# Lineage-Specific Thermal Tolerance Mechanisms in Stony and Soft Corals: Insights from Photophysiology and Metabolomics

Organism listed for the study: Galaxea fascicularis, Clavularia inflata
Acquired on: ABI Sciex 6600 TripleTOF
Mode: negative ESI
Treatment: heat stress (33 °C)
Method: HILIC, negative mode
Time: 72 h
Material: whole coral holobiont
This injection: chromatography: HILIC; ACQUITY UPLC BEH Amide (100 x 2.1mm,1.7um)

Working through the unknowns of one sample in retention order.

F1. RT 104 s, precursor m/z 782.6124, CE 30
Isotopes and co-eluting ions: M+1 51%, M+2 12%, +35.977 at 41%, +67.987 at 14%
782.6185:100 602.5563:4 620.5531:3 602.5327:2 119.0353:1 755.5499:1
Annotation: Composition C45H84NO9-; not identified further. Likely class: Sphingolipids.
Annotated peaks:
  119.0353: C4H7O4-
  620.5531: C43H72O2-•
  782.6185: C45H84NO9- precursor

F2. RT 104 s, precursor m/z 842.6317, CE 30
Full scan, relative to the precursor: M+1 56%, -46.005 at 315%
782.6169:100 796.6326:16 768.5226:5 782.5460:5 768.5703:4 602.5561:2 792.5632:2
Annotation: Best ion formula, uncertain: C47H88NO11-. A better scan would help confirm this.
Annotated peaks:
  782.6169: C45H84NO9- (C2H4O2 lost)
  796.6326: C46H86NO9- (CH2O2 lost)

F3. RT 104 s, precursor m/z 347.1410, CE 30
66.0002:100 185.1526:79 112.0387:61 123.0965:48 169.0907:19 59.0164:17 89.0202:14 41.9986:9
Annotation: Best ion formula, uncertain: C21H19N2O3-. A better scan would help confirm this. Some main peaks are unassigned, so the spectrum may be mixed. The spectrum may be mixed.

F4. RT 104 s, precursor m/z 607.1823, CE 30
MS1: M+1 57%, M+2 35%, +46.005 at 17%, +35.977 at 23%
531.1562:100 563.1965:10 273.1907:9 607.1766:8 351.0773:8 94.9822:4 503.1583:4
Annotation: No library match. Candidate ion formulas, none certain: C29H37O10P2-, score 0.09.

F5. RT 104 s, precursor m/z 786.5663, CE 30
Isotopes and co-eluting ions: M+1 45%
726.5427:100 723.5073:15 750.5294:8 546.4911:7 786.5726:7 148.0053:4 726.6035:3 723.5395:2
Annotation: A weak lead: PC O-34:3, C42H80NO7P, [M+HCOO]-.
Annotated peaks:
  546.4911: C35H64NO3-
  726.5427: C41H77NO7P- (C2H4O2 lost)
  786.5726: C43H81NO9P- precursor

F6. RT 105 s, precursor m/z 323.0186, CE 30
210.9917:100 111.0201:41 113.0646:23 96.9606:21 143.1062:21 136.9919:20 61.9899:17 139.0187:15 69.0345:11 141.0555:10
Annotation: Best ion formula, uncertain: C9H11N2O9S-. The spectrum may be mixed.
Annotated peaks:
  69.0345: C4H5O-
  96.9606: HO4S-
  111.0201: C4H3N2O2-
  136.9919: C3H5O4S-
  139.0187: C2H7N2O3S-
  141.0555: C7H9O3-
  210.9917: C5H7O7S-

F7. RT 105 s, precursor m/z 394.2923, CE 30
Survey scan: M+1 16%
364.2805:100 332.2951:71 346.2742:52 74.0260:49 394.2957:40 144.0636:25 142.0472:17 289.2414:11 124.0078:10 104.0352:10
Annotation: Best ion formula, uncertain: C23H40NO4-. A better scan would help confirm this.

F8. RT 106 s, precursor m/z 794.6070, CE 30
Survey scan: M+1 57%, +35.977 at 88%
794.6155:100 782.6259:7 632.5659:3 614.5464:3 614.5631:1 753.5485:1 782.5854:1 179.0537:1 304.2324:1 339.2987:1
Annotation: Composition C46H84NO9-; not identified further. A better scan would help confirm this.

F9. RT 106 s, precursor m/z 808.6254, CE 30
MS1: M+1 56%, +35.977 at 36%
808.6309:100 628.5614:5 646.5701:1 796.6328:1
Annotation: C47H86NO9-; most likely C47H87NO9 as [M-H]-. No structure assigned. Likely class: Sphingolipids. A better scan would help confirm this.
Annotated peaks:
  646.5701: C45H74O2-•
  808.6309: C47H86NO9- precursor

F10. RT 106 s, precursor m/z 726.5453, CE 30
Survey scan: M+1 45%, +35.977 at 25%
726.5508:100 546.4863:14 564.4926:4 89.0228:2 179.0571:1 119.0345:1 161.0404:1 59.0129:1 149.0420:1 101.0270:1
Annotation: C41H76NO9-; most likely C41H77NO9 as [M-H]-. No structure assigned.
Annotated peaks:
  59.0129: C2H3O2-
  119.0345: C4H7O4-
  546.4863: C35H64NO3-
  564.4926: C39H64O2-•
  726.5508: C41H76NO9- precursor

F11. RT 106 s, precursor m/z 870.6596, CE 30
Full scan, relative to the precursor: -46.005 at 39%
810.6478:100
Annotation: Best ion formula, uncertain: C49H92NO11-. This ion alone may not settle the call.
Annotated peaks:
  810.6478: C47H88NO9- (C2H4O2 lost)

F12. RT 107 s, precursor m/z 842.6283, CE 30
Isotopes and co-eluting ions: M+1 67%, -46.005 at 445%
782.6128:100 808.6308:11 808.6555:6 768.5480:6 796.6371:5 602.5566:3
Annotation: Best ion formula, uncertain: C47H88NO11-. A better scan would help confirm this.
Annotated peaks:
  782.6128: C45H84NO9- (C2H4O2 lost)

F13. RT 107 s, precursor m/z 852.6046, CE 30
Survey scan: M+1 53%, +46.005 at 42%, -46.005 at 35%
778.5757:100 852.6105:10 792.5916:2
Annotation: Best ion formula, uncertain: C48H87NO9P-. A better scan would help confirm this.
Annotated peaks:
  778.5757: C45H81NO7P- (C3H6O2 lost)
  852.6105: C48H87NO9P- precursor

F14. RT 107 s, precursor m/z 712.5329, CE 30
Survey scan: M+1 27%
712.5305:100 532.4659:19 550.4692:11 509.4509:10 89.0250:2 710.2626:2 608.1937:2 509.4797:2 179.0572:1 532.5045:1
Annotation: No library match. No confident formula. Small ions: 89.0250 C3H5O3-.

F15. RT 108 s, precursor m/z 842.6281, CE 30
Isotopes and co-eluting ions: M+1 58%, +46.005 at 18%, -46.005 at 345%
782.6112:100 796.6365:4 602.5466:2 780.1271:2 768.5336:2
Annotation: Best ion formula, uncertain: C47H88NO11-. A better scan would help confirm this.
Annotated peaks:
  782.6112: C45H84NO9- (C2H4O2 lost)

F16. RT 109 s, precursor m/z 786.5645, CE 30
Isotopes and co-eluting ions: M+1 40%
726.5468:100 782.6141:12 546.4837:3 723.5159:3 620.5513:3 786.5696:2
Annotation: A weak lead: PC O-34:3, C42H80NO7P, [M+HCOO]-.
Annotated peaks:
  726.5468: C41H77NO7P- (C2H4O2 lost)
  786.5696: C43H81NO9P- precursor

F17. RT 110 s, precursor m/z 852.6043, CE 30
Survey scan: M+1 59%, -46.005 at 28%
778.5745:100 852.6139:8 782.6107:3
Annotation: Best ion formula, uncertain: C48H87NO9P-. A better scan would help confirm this.
Annotated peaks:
  778.5745: C45H81NO7P- (C3H6O2 lost)
  852.6139: C48H87NO9P- precursor

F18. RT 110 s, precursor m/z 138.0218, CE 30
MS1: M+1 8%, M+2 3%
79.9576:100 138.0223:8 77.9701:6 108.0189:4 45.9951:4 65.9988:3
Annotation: [M-H]- of C3H9NO3S; best candidate, uncertain: Homotaurine, NCCCS(=O)(=O)O.
Structure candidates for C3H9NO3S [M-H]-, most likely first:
  Homotaurine, NCCCS(=O)(=O)O: 0.52
  N-Methyltaurine, CNCCS(=O)(=O)O: 0.09
  other: 0.39

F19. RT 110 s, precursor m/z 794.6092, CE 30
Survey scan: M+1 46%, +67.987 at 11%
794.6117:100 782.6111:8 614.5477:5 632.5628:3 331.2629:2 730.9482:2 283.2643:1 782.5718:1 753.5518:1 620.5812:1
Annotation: A weak lead: HexCer 40:3;O3, C46H85NO9, [M-H]-. A better scan would help confirm this.
Annotated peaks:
  283.2643: C18H35O2-
  331.2629: C22H35O2-
  632.5628: C40H74NO4-
  794.6117: C46H84NO9- precursor

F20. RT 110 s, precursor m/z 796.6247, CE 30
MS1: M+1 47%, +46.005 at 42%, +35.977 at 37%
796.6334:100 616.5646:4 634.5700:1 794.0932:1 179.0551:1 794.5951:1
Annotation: C46H86NO9-; most likely C46H87NO9 as [M-H]-. No structure assigned. Likely class: Sphingolipids. A better scan would help confirm this.
Annotated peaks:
  179.0551: C6H11O6-
  616.5646: C40H74NO3-
  634.5700: C44H74O2-•
  796.6334: C46H86NO9- precursor

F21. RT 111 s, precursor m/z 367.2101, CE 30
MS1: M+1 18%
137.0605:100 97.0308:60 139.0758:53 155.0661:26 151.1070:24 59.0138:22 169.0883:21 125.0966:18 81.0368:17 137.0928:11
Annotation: Best ion formula, uncertain: C20H31O6-. A better scan would help confirm this.
Annotated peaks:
  59.0138: C2H3O2-
  125.0966: C8H13O-
  137.0605: C8H9O2-
  139.0758: C8H11O2-

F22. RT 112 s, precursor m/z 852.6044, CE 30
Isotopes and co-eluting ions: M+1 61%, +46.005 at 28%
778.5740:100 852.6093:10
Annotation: Likely the lipid PC O-38:5 (C46H84NO7P, [M+CH3COO]-).
Annotated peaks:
  778.5740: C45H81NO7P- (C3H6O2 lost)
  852.6093: C48H87NO9P- precursor

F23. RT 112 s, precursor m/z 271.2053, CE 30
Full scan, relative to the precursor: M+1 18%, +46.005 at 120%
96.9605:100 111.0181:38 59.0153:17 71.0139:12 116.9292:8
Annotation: Best ion formula, uncertain: C19H27O-. May be an in-source fragment. Some main peaks are unassigned, so the spectrum may be mixed.

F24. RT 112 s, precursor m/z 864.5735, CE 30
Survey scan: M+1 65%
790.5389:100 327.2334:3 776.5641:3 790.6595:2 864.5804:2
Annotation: Likely the lipid PC 38:6 (C46H80NO8P, [M+CH3COO]-).
Annotated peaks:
  790.5389: C45H77NO8P- (C3H6O2 lost)
  864.5804: C48H83NO10P- precursor

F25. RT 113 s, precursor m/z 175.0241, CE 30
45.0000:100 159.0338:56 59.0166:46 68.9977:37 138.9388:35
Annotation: Composition C6H7O6-; not identified further. Some main peaks are unassigned, so the spectrum may be mixed. The spectrum may be mixed.

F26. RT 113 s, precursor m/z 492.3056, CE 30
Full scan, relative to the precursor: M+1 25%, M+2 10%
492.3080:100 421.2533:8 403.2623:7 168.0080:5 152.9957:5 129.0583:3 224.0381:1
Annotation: C24H47NO7P-; most likely C24H48NO7P as [M-H]-. No structure assigned. A better scan would help confirm this.
Structure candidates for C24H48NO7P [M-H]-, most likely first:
  CCCCCCCCCCCCCCCCC=COCC(O)COP(=O)(O)OCCNC=O (in silico): 0.13
  other: 0.87
Annotated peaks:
  129.0583: C9H7N-•
  152.9957: C3H6O5P-
  403.2623: C21H40O5P- (C3H7NO2 lost)
  492.3080: C24H47NO7P- precursor

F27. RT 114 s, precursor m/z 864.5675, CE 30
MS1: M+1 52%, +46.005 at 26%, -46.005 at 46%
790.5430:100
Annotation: Composition C48H83NO10P-; not identified further.

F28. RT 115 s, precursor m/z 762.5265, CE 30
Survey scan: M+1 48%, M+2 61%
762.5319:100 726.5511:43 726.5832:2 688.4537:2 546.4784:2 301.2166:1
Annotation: Likely the lipid HexCer 35:2;O3 (C41H77NO9, [M+Cl]-). This ion alone may not settle the call.
Annotated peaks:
  546.4784: C36H65ClN-
  688.4537: C37H67ClNO8- (C4H10O lost)
  726.5511: C41H76NO9- (HCl lost)
  762.5319: C41H77ClNO9- precursor

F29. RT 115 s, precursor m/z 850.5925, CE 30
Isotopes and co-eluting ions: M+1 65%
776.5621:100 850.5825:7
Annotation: Likely the lipid PC O-38:6 (C46H82NO7P, [M+CH3COO]-).

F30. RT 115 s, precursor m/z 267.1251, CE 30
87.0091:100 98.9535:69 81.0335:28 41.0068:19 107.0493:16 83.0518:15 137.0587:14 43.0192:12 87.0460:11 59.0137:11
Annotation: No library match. No confident formula. Small ions: 87.0091 C3H3O3-, 59.0137 C2H3O2-, 43.0192 C2H3O-. The spectrum may be mixed.

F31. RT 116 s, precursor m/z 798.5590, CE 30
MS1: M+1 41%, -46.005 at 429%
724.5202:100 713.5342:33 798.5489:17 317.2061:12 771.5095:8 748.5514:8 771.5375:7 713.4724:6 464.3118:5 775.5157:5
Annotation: Composition C44H81NO9P-; not identified further. Some main peaks are unassigned, so the spectrum may be mixed.

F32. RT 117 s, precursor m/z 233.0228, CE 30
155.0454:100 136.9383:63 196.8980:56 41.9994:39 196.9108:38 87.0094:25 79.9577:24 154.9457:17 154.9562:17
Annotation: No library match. No confident formula. Small ions: 155.0454 C6H7N2O3-, 87.0094 C3H3O3-. The spectrum may be mixed.

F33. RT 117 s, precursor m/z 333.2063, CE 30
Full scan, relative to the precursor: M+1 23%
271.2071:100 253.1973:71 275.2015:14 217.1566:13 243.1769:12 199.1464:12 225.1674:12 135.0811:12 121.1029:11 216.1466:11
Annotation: C20H29O4-; most likely C20H30O4 as [M-H]-. No structure assigned.
Annotated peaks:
  121.1029: C9H13-
  135.0811: C9H11O-
  271.2071: C19H27O- (CH2O3 lost)
  275.2015: C18H27O2- (C2H2O2 lost)

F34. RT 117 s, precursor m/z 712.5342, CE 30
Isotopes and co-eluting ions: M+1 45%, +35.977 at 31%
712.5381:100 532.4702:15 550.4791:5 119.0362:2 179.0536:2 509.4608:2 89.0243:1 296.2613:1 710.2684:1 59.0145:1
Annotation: Likely the lipid HexCer 34:2;O3 (C40H75NO9, [M-H]-). A better scan would help confirm this.
Annotated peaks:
  89.0243: C3H5O3-
  712.5381: C40H74NO9- precursor
